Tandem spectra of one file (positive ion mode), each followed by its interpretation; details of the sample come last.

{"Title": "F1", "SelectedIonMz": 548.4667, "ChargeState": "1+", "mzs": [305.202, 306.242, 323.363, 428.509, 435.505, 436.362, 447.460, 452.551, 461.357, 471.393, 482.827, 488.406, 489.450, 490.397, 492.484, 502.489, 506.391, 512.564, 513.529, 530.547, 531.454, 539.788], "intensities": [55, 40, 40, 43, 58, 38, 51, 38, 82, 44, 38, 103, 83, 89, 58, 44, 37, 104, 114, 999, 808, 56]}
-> Ion formula probably C34H62NO4+. This scan alone may not settle the call. RT = 75.1 min

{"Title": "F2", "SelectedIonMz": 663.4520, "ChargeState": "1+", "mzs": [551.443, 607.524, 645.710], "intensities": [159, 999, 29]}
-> The ion is C42H64O4P+. This scan alone may not settle the call. RT = 75.2 min

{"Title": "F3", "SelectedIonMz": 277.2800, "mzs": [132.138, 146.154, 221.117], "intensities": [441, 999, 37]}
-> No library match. Formula: undetermined. RT = 75.3 min

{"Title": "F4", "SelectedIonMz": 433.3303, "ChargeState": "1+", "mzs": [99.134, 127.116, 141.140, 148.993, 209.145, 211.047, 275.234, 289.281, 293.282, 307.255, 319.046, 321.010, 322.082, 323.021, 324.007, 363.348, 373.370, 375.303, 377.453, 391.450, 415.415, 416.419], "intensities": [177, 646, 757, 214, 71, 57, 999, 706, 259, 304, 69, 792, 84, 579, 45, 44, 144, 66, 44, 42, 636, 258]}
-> Ion formula probably C27H45O4+. Some main peaks are unassigned, so the spectrum may be mixed. RT = 75.3 min

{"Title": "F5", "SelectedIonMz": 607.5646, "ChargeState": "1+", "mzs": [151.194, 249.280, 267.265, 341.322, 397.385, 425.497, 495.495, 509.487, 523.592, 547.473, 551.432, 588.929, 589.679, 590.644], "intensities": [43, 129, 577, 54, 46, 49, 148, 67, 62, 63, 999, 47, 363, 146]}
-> Ion formula probably C39H75O4+. RT = 75.3 min

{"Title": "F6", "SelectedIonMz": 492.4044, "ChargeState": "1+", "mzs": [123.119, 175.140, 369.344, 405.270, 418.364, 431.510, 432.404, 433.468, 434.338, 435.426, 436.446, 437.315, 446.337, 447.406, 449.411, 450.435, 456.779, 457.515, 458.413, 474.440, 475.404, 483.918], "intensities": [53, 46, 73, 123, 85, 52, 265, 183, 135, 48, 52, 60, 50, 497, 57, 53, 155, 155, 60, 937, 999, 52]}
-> Ion formula probably C30H54NO4+. RT = 75.5 min

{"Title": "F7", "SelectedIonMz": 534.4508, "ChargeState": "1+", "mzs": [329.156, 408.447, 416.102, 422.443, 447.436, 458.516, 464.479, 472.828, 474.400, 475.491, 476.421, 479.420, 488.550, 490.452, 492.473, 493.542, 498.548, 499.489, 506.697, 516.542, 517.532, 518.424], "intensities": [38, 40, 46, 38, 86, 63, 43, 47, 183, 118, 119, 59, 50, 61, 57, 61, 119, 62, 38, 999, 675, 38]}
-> Ion formula probably C33H60NO4+. This scan alone may not settle the call. RT = 75.7 min

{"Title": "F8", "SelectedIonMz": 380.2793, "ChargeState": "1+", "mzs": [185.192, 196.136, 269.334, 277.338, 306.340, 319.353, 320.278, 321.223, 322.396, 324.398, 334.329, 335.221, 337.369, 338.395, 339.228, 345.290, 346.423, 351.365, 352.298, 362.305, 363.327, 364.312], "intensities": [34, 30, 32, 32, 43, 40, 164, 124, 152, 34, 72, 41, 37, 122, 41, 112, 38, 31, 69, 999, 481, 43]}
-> Ion formula probably C22H38NO4+. Some main peaks are unassigned, so the spectrum may be mixed. RT = 75.8 min

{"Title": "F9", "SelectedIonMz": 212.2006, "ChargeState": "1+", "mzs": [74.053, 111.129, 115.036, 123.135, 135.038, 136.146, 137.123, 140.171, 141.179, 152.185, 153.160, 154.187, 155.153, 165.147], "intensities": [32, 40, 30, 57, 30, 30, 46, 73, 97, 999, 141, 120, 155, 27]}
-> Ion formula probably C13H26NO+. Some main peaks are unassigned, so the spectrum may be mixed. RT = 75.8 min

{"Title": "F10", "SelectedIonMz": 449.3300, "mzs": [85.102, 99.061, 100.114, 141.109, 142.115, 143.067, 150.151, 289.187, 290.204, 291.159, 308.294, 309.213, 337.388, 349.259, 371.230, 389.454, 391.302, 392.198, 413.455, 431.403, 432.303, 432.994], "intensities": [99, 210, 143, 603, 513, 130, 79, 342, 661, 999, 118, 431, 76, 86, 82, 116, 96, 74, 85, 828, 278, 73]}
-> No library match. Formula: undetermined. Mass differences fit NH3 to 432.303. Small ions: 85.102 C6H13+. RT = 75.8 min

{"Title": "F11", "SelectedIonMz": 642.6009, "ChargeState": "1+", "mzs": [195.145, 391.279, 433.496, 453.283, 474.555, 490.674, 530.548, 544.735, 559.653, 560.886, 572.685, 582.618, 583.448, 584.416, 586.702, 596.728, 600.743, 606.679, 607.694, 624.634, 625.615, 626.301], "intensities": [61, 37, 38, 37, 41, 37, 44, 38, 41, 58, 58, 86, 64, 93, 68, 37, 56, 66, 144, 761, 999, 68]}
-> Ion formula probably C39H80NO5+. RT = 75.9 min

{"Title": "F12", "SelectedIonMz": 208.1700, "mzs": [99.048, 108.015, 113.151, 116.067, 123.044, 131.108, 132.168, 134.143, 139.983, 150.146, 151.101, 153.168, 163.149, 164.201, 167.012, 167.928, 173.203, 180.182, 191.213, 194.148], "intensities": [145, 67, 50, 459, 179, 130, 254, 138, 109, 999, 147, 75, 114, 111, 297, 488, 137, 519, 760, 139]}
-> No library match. Formula: undetermined. Mass differences fit CH3NO to 163.149. Small ions: 163.149 C12H19+. RT = 76.0 min

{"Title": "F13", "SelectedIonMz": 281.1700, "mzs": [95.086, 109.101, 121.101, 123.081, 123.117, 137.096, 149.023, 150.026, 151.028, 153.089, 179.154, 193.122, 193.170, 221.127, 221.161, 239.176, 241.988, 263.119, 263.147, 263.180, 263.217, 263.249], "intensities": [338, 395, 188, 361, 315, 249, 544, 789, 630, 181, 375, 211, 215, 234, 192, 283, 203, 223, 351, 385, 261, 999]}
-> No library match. Formula: undetermined. Small ions: 123.117 C9H15+, 121.101 C9H13+, 109.101 C8H13+, 95.086 C7H11+. RT = 76.0 min

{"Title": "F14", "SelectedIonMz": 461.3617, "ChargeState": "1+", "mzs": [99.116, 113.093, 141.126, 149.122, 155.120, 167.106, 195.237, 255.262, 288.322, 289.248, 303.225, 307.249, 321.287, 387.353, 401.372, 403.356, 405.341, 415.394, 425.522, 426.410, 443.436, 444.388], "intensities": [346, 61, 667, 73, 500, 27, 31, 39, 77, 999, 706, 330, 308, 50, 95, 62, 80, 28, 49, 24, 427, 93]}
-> The ion is C29H49O4+. This scan alone may not settle the call. Some main peaks are unassigned, so the spectrum may be mixed. RT = 76.1 min

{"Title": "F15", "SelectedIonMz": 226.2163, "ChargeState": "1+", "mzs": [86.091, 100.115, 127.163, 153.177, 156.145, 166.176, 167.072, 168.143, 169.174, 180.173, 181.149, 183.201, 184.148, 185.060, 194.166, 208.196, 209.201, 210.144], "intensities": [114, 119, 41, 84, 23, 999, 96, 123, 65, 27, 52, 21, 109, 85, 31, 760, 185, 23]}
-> The ion is C14H28NO+. This scan alone may not settle the call. Some main peaks are unassigned, so the spectrum may be mixed. RT = 76.2 min

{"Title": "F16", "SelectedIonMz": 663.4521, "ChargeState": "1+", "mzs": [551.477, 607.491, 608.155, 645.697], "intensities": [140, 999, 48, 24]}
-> The ion is C42H64O4P+. This scan alone may not settle the call. Some main peaks are unassigned, so the spectrum may be mixed. RT = 76.2 min

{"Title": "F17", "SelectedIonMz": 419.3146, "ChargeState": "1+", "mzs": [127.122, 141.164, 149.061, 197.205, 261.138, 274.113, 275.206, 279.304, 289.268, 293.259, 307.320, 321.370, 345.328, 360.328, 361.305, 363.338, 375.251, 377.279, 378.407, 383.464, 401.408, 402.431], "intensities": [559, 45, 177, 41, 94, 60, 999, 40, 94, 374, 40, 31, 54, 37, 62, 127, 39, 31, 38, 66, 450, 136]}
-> Ion formula probably C26H43O4+. This scan alone may not settle the call. Some main peaks are unassigned, so the spectrum may be mixed. RT = 76.2 min

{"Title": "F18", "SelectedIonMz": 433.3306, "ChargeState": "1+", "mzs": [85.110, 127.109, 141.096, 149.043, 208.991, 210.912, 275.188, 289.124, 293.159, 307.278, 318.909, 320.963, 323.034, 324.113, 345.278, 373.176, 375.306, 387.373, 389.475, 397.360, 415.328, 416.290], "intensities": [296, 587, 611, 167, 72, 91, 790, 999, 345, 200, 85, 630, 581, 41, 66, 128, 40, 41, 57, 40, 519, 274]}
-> Ion formula probably C27H45O4+. Some main peaks are unassigned, so the spectrum may be mixed. RT = 76.4 min

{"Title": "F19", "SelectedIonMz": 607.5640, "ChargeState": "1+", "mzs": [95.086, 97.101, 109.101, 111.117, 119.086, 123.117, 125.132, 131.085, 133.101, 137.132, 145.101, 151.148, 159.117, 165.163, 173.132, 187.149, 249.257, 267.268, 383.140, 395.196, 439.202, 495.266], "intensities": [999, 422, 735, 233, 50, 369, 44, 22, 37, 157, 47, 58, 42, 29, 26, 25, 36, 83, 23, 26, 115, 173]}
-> The ion is C39H75O4+. RT = 76.4 min.
Annotated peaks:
m/z 267.268 C18H35O+
m/z 159.117 C12H15+
m/z 151.148 C11H19+
m/z 145.101 C11H13+
m/z 137.132 C10H17+
m/z 125.132 C9H17+
m/z 123.117 C9H15+
m/z 119.086 C9H11+
m/z 111.117 C8H15+
m/z 109.101 C8H13+
m/z 97.101 C7H13+
m/z 95.086 C7H11+

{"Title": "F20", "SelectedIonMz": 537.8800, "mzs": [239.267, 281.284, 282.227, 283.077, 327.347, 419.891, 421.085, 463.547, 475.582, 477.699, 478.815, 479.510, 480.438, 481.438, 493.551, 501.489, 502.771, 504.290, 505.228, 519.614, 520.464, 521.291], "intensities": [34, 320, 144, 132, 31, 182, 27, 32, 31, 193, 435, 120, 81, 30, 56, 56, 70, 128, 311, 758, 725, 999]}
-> Likely inorganic or metal-containing ion. This scan alone may not settle the call. RT = 76.4 min

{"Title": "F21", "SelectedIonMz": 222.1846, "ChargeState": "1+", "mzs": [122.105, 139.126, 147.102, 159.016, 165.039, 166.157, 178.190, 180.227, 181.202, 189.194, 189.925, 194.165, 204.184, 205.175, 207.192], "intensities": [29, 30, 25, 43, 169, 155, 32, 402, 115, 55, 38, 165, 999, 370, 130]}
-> Ion formula probably C14H24NO+. Some main peaks are unassigned, so the spectrum may be mixed. RT = 76.5 min

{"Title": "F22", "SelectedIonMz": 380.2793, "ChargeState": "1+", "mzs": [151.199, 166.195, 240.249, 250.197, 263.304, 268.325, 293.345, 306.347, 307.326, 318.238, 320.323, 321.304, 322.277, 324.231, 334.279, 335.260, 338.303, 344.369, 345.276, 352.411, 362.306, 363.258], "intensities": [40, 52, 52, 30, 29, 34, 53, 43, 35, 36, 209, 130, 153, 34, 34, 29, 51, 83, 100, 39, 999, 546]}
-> Ion formula probably C22H38NO4+. Some main peaks are unassigned, so the spectrum may be mixed. RT = 76.8 min

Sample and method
Source: Mus musculus; MERS coronavirus
Acquired on: LTQ Orbitrap Velos
Study design: Lipidomics of lungs from hDPP4 transgenic mice infected with mouse-adapted icMERS-CoV at two doses, compared with mock-infected controls, sampled on days 2, 4 and 7. The study is part of a multi-omics compendium of host responses to viral infection.
Time: day 7
Treatment: icMERS-CoV MA1 infection, 5x10^4 pfu
Material: lung
Dose: 5x10^4 pfu
Method: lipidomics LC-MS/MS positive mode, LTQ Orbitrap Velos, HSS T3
Strain: C57BL/6J-hDPP4
Project: Mouse lung lipidome response to an icMERS coronavirus MM001
